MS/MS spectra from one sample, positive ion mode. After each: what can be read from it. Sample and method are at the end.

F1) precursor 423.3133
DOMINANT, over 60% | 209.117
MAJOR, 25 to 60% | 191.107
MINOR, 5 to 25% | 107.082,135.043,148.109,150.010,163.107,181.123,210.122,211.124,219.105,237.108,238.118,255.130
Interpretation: Tentative composition C25H43O5+. A better scan would help confirm this. (p = 0.79). RT = 537 s.
Peak assignments: 181.123 C11H17O2+ | 191.107 C12H15O2+ | 209.117 C12H17O3+

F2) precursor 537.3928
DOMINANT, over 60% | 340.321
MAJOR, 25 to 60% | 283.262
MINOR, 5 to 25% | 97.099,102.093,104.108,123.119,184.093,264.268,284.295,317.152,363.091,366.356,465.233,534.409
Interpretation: Low-mass fragments fit 102.093 C5H12NO+. RT = 479 s

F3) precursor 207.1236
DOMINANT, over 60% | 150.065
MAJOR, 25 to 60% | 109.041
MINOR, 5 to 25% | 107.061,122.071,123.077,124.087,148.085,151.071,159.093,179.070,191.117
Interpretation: Tentative formulas, best first: C10H15N4O+ 0.23. RT = 782 s

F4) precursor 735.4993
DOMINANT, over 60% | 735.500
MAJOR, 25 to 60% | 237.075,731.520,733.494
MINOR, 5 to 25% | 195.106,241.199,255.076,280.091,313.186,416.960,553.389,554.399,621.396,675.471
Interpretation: Tentative composition C40H73NaO8P+. This ion alone may not settle the call. RT = 656 s

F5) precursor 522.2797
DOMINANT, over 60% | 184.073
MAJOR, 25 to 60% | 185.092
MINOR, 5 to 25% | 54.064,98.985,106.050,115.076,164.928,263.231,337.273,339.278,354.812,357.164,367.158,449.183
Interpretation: Low-mass fragments fit 106.050 C3H8NO3+. RT = 386 s

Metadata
Acquired on: maXis
Study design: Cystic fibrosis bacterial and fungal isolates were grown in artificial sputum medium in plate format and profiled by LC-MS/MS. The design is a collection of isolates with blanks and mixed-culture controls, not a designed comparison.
Sample metadata: run type: blank
Data set: CF Strains ASM Media
